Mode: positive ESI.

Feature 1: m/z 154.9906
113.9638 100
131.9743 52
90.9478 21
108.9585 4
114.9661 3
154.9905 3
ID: Likely inorganic or metal-containing ion. Observed at 189 s.

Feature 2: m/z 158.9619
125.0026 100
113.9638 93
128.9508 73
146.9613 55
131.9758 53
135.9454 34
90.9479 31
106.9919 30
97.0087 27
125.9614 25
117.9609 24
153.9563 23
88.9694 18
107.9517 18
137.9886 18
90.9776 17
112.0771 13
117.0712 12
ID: Likely inorganic or metal-containing ion. Observed at 192 s.

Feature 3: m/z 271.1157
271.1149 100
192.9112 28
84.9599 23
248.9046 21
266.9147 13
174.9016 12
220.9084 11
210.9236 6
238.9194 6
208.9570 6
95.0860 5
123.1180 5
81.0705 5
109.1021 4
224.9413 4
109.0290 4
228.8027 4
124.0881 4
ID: Likely inorganic or metal-containing ion. Observed at 191 s.

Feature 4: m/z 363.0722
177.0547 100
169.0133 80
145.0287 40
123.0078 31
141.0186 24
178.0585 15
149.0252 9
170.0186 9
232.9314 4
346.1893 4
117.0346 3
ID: C17H15O9+; most likely C17H14O9 as [M+H]+. No structure assigned. Observed at 200 s.
Fragment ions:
  141.0186 C6H5O4+
  145.0287 C9H5O2+
  169.0133 C7H5O5+
  177.0547 C10H9O3+

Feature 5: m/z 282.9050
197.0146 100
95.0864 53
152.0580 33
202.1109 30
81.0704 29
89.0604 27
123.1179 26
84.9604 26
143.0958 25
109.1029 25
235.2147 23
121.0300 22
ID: Low-mass fragments fit 81.0704 C6H9+. No confident formula. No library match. Observed at 202 s.

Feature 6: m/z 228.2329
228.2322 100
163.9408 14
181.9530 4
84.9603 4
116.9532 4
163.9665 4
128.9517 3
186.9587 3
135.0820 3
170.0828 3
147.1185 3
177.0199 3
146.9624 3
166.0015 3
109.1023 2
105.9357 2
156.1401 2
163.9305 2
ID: Likely inorganic or metal-containing ion. Observed at 193 s.

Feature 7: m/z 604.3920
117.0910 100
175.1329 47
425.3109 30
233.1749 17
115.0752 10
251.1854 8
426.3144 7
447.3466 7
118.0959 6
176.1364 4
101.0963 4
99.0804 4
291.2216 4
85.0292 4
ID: C27H58NO13+; most likely C27H54O13 as [M+NH4]+. No structure assigned. Observed at 184 s.
Possible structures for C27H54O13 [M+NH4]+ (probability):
  CC(O)COC(C)COC(C)COC(C)COC(C)COC(C)COC(C)COC1OC(CO)C(O)C(O)C1O (in silico) 14%
  CC(CO)OCC(C)OCC(C)OCC(C)OCC(C)OCC(C)OCC(C)OC1OC(CO)C(O)C(O)C1O (in silico) 4%
  something else 82%
Fragment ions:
  101.0963 C6H13O+
  115.0752 C6H11O2+
  117.0910 C6H13O2+
  175.1329 C9H19O3+
  233.1749 C12H25O4+
  251.1854 C12H27O5+
  425.3109 C21H45O8+

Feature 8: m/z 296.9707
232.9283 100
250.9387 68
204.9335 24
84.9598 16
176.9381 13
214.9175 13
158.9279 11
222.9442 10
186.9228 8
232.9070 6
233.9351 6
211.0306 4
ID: Likely inorganic or metal-containing ion. Observed at 192 s.

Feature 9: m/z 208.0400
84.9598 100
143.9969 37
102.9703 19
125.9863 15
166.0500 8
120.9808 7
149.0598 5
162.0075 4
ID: Reads as calcium adduct ion (CaC7H10N3O2+). Observed at 195 s.

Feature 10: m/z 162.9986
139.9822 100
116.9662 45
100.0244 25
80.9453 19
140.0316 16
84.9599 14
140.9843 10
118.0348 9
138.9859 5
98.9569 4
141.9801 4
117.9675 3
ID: Likely inorganic or metal-containing ion. Observed at 194 s.

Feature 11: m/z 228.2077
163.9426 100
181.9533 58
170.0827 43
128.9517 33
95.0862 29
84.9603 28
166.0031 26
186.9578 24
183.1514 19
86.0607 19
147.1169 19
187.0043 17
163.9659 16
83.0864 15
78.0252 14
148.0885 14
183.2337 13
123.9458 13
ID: Best ion formula, uncertain: C12H26N3O+. A better scan would help confirm this. Observed at 184 s.

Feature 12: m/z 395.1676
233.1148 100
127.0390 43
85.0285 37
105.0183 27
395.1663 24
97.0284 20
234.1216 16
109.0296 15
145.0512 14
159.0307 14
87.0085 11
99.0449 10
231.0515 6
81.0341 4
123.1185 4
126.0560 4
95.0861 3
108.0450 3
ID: Best ion formula, uncertain: C18H28NaO8+. Observed at 183 s.
Fragment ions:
  81.0341 C5H5O+
  85.0285 C4H5O2+
  87.0085 C3H3O3+
  97.0284 C5H5O2+
  99.0449 C5H7O2+
  105.0183 C3H5O4+
  127.0390 C6H7O3+
  231.0515 C9H11O7+
  233.1148 C12H18NaO3+
  395.1663 C18H28NaO8+ (precursor)

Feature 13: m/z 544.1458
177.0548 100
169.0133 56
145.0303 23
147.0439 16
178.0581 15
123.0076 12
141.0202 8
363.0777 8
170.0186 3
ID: C26H26NO12+; most likely C26H22O12 as [M+NH4]+. No structure assigned. Observed at 200 s.
Fragment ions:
  147.0439 C9H7O2+
  169.0133 C7H5O5+
  177.0548 C10H9O3+

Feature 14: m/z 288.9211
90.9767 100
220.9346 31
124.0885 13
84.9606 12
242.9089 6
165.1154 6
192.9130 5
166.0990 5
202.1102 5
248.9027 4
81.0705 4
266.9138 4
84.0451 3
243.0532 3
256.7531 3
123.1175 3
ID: Likely inorganic or metal-containing ion. Observed at 201 s.

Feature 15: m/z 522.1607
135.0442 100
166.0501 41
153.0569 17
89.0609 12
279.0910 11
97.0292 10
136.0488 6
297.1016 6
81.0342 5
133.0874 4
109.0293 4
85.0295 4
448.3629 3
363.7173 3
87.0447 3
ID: Low-mass fragments fit 97.0292 C5H5O2+, 89.0609 C4H9O2+, 81.0342 C5H5O+. No confident formula. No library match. Observed at 188 s.

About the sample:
Sample origin: Zea mays
Instrument: Q-Exactive
Study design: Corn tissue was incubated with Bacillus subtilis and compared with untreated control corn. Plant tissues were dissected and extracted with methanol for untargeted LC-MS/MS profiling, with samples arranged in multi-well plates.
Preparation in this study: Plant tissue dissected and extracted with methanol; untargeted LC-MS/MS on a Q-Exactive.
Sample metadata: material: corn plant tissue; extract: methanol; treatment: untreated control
Data set: Corn-Bacillus Interaction V
MassIVE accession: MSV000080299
